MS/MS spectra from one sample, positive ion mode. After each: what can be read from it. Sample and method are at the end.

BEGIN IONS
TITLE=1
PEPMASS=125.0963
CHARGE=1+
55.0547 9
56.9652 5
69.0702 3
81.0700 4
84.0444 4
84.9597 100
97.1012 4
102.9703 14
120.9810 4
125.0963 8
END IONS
Ion C8H13O+, likely [M+H]+ of C8H12O; structure open. Much of the strong signal is not assigned to this ion. Retention 183 s.

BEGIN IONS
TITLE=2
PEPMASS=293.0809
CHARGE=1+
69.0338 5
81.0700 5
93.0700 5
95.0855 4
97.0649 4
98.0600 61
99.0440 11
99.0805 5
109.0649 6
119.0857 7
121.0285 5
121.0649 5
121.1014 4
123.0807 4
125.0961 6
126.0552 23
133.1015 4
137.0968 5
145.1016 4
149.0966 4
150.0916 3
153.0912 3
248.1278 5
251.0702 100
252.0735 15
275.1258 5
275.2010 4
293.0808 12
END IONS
Ion formula probably C18H13O4+. Retention 187 s.

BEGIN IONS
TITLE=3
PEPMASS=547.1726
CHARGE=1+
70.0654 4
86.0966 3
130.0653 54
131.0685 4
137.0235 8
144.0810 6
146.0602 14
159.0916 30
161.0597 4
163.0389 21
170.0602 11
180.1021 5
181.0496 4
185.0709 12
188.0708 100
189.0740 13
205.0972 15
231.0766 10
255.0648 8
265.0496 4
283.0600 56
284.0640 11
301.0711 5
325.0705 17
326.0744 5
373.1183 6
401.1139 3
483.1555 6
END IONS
Fragments with one fitting formula: 159.0916 C10H11N2+, 144.0810 C10H10N+, 130.0653 C9H8N+. Possible markers: 159.0916 (tryptophan immonium), 130.0653 (indole methylene). No formula scored well. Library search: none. Retention 188 s.

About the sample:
Sample origin: Homo sapiens
Acquired on: Q Exactive
Method: positive mode, Q Exactive
Material: stool
Clinical group: schizophrenia
Dataset: Schizophrenia and aging study
Accession: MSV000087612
